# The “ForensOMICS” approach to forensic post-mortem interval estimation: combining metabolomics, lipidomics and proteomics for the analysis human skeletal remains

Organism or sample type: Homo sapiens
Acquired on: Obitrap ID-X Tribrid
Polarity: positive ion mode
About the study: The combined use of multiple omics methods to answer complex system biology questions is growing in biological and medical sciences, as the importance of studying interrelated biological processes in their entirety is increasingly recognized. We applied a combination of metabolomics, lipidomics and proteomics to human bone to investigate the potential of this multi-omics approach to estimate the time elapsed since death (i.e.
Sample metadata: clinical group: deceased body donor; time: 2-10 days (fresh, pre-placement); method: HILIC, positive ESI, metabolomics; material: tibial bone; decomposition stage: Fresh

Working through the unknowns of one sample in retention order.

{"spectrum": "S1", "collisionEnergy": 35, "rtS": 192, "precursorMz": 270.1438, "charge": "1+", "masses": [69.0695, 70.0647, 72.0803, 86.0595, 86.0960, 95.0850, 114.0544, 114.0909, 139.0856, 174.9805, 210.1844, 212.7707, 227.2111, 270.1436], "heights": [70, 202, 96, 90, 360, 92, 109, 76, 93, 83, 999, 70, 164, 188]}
Tentative composition C12H20N3O4+. A better scan would help confirm this. Some main peaks are unassigned, so the spectrum may be mixed. The spectrum may be mixed.

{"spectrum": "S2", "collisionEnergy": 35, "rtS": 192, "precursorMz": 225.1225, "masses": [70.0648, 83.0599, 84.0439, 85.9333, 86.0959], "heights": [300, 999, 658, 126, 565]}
Ion C11H17N2O3+, likely [M+H]+ of C11H16N2O3; structure open. Likely class: Carboxylic acids and derivatives. The spectrum may be mixed.
Peaks: 70.0648 = C4H8N+; 83.0599 = C4H7N2+; 84.0439 = C4H6NO+; 86.0959 = C5H12N+
Chance of each structure for C11H18N2O4 [M+H-H2O]+: Pyroglutamylleucine, CC(C)CC(NC(=O)C1CCC(=O)N1)C(=O)O (0.11); other (0.89)

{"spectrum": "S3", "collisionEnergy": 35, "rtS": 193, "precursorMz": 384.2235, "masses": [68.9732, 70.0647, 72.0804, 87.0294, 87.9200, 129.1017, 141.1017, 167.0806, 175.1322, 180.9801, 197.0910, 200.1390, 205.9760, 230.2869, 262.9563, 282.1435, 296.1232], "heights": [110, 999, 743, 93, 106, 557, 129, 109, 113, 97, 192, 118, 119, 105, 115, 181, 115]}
Not annotated.

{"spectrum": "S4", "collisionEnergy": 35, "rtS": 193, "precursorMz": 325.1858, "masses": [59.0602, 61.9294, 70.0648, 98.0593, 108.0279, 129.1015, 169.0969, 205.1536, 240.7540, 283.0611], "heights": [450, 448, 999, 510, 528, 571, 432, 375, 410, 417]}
Ion C15H25N4O4+, likely [M+H]+ of C15H24N4O4; structure open. A better scan would help confirm this.
Peaks: 59.0602 = C2H7N2+; 70.0648 = C4H8N+; 98.0593 = C5H8NO+; 108.0279 = C2H6NO4+; 129.1015 = C6H13N2O+; 169.0969 = C8H13N2O2+; 205.1536 = C9H21N2O3+
Chance of each structure for C15H24N4O4 [M+H]+: CC(NC(=O)C1CCCN1C=O)C(=O)NCC(=O)N1CCCC1 (in silico) (0.13); other (0.87)

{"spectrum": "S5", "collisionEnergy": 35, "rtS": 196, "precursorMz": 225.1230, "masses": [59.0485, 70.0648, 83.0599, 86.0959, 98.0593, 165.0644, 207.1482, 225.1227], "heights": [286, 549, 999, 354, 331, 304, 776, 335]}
Tentative composition C11H17N2O3+. The spectrum may be mixed.
Peaks: 59.0485 = C3H7O+; 70.0648 = C4H8N+; 83.0599 = C4H7N2+; 86.0959 = C5H12N+; 98.0593 = C5H8NO+; 165.0644 = C8H9N2O2+ loss of C3H8O; 225.1227 = C11H17N2O3+ (precursor)

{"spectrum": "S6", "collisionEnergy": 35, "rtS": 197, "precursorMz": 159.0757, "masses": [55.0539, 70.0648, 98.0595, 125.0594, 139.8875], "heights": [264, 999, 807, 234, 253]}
Ion C6H11N2O3+, likely [M+H]+ of C6H10N2O3; structure open.
Peaks: 55.0539 = C4H7+; 70.0648 = C4H8N+ loss of C2H3NO3; 98.0595 = C5H8NO+ loss of CH3NO2

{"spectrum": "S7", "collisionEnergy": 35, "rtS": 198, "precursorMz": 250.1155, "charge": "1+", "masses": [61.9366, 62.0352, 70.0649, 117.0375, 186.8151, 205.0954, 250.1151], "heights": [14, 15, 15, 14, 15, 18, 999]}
The ion is C10H17N3NaO3+. This ion alone may not settle the call.

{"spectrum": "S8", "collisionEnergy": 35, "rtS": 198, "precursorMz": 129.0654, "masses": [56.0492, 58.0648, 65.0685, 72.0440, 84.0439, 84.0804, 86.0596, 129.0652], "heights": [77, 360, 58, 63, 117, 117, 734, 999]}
Ion C5H9N2O2+, likely [M+H]+ of C5H8N2O2; structure open.
Peaks: 56.0492 = C3H6N+ loss of C2H3NO2; 58.0648 = C3H8N+ loss of C2HNO2; 72.0440 = C3H6NO+ loss of C2H3NO; 84.0439 = C4H6NO+ loss of CH3NO; 86.0596 = C4H8NO+ loss of HNCO; 129.0652 = C5H9N2O2+ (precursor)
Chance of each structure for C5H8N2O2 [M+H]+: 5,6-dihydro thymine, CC1CNC(=O)NC1=O (0.16); 5,5-Dimethylhydantoin, CC1(C)NC(=O)NC1=O (0.08); other (0.76)

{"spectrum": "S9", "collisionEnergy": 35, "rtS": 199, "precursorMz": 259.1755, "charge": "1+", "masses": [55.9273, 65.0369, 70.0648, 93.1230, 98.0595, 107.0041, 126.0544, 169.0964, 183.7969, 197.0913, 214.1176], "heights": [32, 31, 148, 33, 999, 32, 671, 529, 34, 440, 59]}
Tentative composition C11H23N4O3+.
Peaks: 70.0648 = C4H8N+; 98.0595 = C5H8NO+; 126.0544 = C6H8NO2+; 169.0964 = C8H13N2O2+ loss of C3H10N2O; 214.1176 = C9H16N3O3+ loss of C2H7N

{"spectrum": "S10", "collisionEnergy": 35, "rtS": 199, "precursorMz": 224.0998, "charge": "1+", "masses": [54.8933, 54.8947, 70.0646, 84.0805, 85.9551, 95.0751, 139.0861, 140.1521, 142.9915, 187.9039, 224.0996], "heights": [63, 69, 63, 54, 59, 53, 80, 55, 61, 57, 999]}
The ion is C8H15N3NaO3+. This ion alone may not settle the call.

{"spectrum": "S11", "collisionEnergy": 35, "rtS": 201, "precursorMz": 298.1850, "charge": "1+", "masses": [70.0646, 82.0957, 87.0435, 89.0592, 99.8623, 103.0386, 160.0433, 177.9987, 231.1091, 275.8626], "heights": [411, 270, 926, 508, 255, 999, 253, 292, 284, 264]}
The ion is C12H28NO7+. A better scan would help confirm this.
Peaks: 87.0435 = C4H7O2+; 89.0592 = C4H9O2+; 103.0386 = C4H7O3+

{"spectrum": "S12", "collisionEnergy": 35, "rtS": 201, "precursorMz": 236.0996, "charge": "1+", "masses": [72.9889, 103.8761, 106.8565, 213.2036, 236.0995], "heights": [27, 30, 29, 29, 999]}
The ion is C9H15N3NaO3+. This ion alone may not settle the call.

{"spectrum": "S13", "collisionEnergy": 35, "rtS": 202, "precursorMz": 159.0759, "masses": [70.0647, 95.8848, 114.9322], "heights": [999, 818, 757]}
Ion C6H11N2O3+, likely [M+H]+ of C6H10N2O3; structure open.

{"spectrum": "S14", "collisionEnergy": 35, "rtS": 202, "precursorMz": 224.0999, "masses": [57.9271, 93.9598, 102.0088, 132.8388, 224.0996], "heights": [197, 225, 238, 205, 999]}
The ion is C8H15N3NaO3+. This ion alone may not settle the call.

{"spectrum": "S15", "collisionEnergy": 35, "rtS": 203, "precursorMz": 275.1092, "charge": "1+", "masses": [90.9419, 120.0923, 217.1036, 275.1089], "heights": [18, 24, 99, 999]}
Tentative composition C10H20NaO7+. A better scan would help confirm this.
Peaks: 120.0923 = C9H12+•; 217.1036 = C8H18NaO5+ loss of C2H2O2; 275.1089 = C10H20NaO7+ (precursor)

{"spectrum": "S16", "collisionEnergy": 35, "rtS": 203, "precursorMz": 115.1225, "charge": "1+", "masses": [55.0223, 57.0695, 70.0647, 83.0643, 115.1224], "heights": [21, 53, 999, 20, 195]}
Ion C6H15N2+, likely [M+H]+ of C6H14N2; structure open. The spectrum may be mixed.
Peaks: 57.0695 = C4H9+ loss of C2H6N2; 70.0647 = C4H8N+ loss of C2H7N; 115.1224 = C6H15N2+ (precursor)

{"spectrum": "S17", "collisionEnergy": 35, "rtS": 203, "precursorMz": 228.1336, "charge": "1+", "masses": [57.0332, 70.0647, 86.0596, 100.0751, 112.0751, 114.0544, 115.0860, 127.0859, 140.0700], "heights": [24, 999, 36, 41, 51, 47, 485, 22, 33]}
[M+H]+ of C10H17N3O3; a weak lead is 1-[2-(propanoylamino)acetyl]pyrrolidine-2-carboxamide, CCC(=O)NCC(=O)N1CCCC1C(N)=O or something close to it.
Peaks: 70.0647 = C4H8N+; 100.0751 = C5H10NO+; 112.0751 = C6H10NO+; 114.0544 = C5H8NO2+; 115.0860 = C5H11N2O+
Chance of each structure for C10H17N3O3 [M+H]+: 1-[2-(propanoylamino)acetyl]pyrrolidine-2-carboxamide, CCC(=O)NCC(=O)N1CCCC1C(N)=O (0.50); other (0.50)

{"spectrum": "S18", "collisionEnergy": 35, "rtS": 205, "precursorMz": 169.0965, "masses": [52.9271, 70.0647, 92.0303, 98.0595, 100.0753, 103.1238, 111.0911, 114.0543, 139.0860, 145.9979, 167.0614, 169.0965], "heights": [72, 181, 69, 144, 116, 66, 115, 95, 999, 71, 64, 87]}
Ion C8H13N2O2+, likely [M+H]+ of C8H12N2O2; structure open.
Peaks: 70.0647 = C4H8N+ loss of C4H5NO2; 98.0595 = C5H8NO+ loss of C3H5NO; 100.0753 = C5H10NO+ loss of C3H3NO; 111.0911 = C6H11N2+ loss of C2H2O2; 114.0543 = C5H8NO2+ loss of C3H5N; 139.0860 = C7H11N2O+ loss of CH2O; 169.0965 = C8H13N2O2+ (precursor)

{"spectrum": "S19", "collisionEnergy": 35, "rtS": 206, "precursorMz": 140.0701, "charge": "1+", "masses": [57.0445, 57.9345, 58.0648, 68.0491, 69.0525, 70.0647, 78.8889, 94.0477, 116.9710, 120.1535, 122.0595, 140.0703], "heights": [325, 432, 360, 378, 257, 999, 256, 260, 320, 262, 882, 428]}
The ion is C7H10NO2+. A better scan would help confirm this. The spectrum may be mixed.
Peaks: 58.0648 = C3H8N+ loss of C4H2O2; 68.0491 = C4H6N+ loss of C3H4O2; 70.0647 = C4H8N+ loss of C3H2O2; 122.0595 = C7H8NO+ loss of H2O; 140.0703 = C7H10NO2+ (precursor)
